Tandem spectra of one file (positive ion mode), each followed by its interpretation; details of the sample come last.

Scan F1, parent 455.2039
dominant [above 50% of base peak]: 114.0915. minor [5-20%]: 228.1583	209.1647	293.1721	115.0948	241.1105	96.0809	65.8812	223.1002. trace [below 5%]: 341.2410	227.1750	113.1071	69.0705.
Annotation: Low-mass fragments fit 114.0915 C6H12NO+, 96.0809 C6H10N+. Retention time: 2.6 min.

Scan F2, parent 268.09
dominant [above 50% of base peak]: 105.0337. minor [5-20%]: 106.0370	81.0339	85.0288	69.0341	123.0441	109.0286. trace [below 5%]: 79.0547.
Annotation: Ion formula probably C13H15O6+. The selected precursor is its M+1 isotope peak. Confidence 0.85. Retention time: 2.5 min.

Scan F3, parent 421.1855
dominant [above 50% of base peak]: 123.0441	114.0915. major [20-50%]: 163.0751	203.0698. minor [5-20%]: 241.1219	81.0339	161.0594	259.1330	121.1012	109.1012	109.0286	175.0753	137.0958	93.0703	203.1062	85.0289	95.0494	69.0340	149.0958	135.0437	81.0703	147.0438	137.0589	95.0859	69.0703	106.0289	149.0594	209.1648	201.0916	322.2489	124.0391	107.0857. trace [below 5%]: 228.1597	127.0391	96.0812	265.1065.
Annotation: Low-mass fragments fit 149.0958 C10H13O+, 137.0958 C9H13O+, 124.0391 C6H6NO2+, 123.0441 C7H7O2+, 114.0915 C6H12NO+, 109.1012 C8H13+, 109.0286 C6H5O2+, 107.0857 C8H11+, 95.0859 C7H11+, 95.0494 C6H7O+, 93.0703 C7H9+, 85.0289 C4H5O2+, 81.0703 C6H9+, 81.0339 C5H5O+, 69.0703 C5H9+, 69.0340 C4H5O+. Retention time: 2.6 min.

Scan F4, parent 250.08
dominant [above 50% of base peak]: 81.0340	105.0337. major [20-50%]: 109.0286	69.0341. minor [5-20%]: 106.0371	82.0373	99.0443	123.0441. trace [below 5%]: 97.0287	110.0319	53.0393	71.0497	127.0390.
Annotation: Low-mass fragments fit 123.0441 C7H7O2+, 109.0286 C6H5O2+, 99.0443 C5H7O2+, 81.0340 C5H5O+, 69.0341 C4H5O+. Retention time: 2.5 min.

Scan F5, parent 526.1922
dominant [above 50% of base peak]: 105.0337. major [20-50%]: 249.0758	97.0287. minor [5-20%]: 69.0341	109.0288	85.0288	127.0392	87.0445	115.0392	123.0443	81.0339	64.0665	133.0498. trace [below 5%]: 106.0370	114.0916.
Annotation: Low-mass fragments fit 133.0498 C5H9O4+, 127.0392 C6H7O3+, 123.0443 C7H7O2+, 115.0392 C5H7O3+, 109.0288 C6H5O2+, 97.0287 C5H5O2+, 87.0445 C4H7O2+, 85.0288 C4H5O2+, 81.0339 C5H5O+, 69.0341 C4H5O+. Retention time: 2.5 min.

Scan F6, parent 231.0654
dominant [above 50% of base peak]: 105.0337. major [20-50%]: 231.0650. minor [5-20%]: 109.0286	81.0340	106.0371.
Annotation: Low-mass fragments fit 109.0286 C6H5O2+, 81.0340 C5H5O+. Retention time: 2.5 min.

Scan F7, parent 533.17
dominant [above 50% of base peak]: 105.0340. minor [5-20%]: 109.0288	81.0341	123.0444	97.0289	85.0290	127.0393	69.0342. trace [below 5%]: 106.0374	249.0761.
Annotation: Low-mass fragments fit 127.0393 C6H7O3+, 123.0444 C7H7O2+, 109.0288 C6H5O2+, 97.0289 C5H5O2+, 85.0290 C4H5O2+, 81.0341 C5H5O+. Retention time: 2.5 min.

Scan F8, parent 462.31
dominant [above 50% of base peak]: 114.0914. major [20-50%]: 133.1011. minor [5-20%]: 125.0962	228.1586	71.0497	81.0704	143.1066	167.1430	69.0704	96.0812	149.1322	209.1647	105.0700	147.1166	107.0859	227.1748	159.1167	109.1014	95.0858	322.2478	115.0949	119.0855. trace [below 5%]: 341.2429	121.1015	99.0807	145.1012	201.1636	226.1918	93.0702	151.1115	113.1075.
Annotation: Low-mass fragments fit 167.1430 C11H19O+, 159.1167 C12H15+, 149.1322 C11H17+, 147.1166 C11H15+, 143.1066 C8H15O2+, 133.1011 C10H13+, 125.0962 C8H13O+, 119.0855 C9H11+, 114.0914 C6H12NO+, 109.1014 C8H13+, 107.0859 C8H11+, 105.0700 C8H9+, 96.0812 C6H10N+, 95.0858 C7H11+, 81.0704 C6H9+, 71.0497 C4H7O+, 69.0704 C5H9+. Retention time: 2.6 min.

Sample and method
Sample origin: Euphorbiaceae
Mass spectrometer: Q-Exactive Plus
Preparation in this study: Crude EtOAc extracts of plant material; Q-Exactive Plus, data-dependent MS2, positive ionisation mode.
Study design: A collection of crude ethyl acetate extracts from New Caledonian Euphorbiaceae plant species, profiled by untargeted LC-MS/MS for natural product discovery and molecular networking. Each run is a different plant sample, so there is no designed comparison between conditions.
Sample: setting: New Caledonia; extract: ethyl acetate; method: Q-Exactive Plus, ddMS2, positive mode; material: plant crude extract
Project: New Caledonian Euphorbiaceae part1
Accession: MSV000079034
